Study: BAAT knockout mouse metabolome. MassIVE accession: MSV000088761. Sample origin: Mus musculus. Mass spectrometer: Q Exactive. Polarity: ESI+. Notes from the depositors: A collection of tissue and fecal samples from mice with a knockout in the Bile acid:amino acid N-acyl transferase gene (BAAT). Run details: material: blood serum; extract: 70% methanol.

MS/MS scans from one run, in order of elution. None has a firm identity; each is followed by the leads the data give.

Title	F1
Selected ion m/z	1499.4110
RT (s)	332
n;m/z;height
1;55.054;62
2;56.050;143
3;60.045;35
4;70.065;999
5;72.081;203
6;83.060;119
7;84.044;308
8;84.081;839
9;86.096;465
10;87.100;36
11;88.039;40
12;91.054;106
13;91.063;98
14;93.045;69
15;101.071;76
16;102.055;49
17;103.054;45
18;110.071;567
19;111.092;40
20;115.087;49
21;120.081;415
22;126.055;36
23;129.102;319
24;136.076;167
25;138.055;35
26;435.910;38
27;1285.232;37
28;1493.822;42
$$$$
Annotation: Low-mass fragments fit 136.076 C8H10NO+, 129.102 C6H13N2O+, 120.081 C8H10N+, 110.071 C5H8N3+, 101.071 C4H9N2O+, 93.045 C5H5N2+, 91.054 C7H7+, 86.096 C5H12N+, 84.081 C5H10N+, 84.044 C4H6NO+, 83.060 C4H7N2+, 72.081 C4H10N+, 70.065 C4H8N+, 56.050 C3H6N+, 55.054 C4H7+.

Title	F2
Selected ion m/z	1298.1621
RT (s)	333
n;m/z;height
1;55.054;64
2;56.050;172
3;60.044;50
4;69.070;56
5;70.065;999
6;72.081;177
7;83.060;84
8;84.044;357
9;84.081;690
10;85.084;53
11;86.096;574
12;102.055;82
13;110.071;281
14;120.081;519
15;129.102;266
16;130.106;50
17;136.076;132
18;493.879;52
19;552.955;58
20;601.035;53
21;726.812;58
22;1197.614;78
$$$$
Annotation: Low-mass fragments fit 136.076 C8H10NO+, 129.102 C6H13N2O+, 120.081 C8H10N+, 110.071 C5H8N3+, 102.055 C4H8NO2+, 86.096 C5H12N+, 84.081 C5H10N+, 84.044 C4H6NO+, 83.060 C4H7N2+, 72.081 C4H10N+, 70.065 C4H8N+, 69.070 C5H9+, 60.044 C2H6NO+, 56.050 C3H6N+, 55.054 C4H7+.

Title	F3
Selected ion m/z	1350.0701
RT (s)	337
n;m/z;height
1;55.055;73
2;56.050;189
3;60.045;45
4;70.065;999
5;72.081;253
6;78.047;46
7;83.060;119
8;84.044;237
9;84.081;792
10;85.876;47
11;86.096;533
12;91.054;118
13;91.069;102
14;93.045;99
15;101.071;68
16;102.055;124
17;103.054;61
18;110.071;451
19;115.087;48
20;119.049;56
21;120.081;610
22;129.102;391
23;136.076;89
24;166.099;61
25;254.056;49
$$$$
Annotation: Low-mass fragments fit 136.076 C8H10NO+, 129.102 C6H13N2O+, 120.081 C8H10N+, 110.071 C5H8N3+, 103.054 C8H7+, 102.055 C4H8NO2+, 101.071 C4H9N2O+, 93.045 C5H5N2+, 91.054 C7H7+, 86.096 C5H12N+, 84.081 C5H10N+, 84.044 C4H6NO+, 83.060 C4H7N2+, 72.081 C4H10N+, 70.065 C4H8N+, 56.050 C3H6N+, 55.055 C4H7+.

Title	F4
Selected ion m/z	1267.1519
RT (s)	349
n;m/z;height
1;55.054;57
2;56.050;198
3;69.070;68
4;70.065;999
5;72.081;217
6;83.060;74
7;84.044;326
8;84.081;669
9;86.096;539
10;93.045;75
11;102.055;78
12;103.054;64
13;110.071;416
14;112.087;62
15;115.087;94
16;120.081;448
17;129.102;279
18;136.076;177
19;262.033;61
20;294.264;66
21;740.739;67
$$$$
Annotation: Low-mass fragments fit 136.076 C8H10NO+, 129.102 C6H13N2O+, 120.081 C8H10N+, 115.087 C5H11N2O+, 112.087 C5H10N3+, 110.071 C5H8N3+, 103.054 C8H7+, 102.055 C4H8NO2+, 93.045 C5H5N2+, 86.096 C5H12N+, 84.081 C5H10N+, 84.044 C4H6NO+, 83.060 C4H7N2+, 72.081 C4H10N+, 70.065 C4H8N+, 69.070 C5H9+, 56.050 C3H6N+, 55.054 C4H7+.

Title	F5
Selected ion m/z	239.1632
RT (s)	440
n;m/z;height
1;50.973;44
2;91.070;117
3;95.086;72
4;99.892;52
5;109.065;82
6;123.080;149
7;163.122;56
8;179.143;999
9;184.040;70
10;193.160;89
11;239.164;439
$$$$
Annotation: [M+H]+ of C14H22O3; a weak lead is 3,4-Dimethyl-5-pentyl-2-furanpropanoic acid, CCCCCc1oc(CCC(=O)O)c(C)c1C or something close to it.
Assigned peaks: 239.164 precursor; 179.143 C12H19O+ loss of C2H4O2; 123.080 C8H11O+; 109.065 C7H9O+; 95.086 C7H11+
Structure candidates for C14H22O3 [M+H]+, most likely first: 3,4-Dimethyl-5-pentyl-2-furanpropanoic acid, CCCCCc1oc(CCC(=O)O)c(C)c1C, p=42%; not listed, p=58%

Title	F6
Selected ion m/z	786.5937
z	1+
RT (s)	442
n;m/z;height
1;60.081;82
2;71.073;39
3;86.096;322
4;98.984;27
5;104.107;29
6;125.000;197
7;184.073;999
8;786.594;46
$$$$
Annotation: Low-mass fragments fit 86.096 C5H12N+, 60.081 C3H10N+.

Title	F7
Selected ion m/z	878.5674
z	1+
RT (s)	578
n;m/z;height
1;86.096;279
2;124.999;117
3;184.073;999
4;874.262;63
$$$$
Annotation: Likely the lipid PC 44:12 (C52H80NO8P, [M+H]+).
Assigned peaks: 184.073 C5H15NO4P+; 124.999 C2H6O4P+; 86.096 C5H12N+
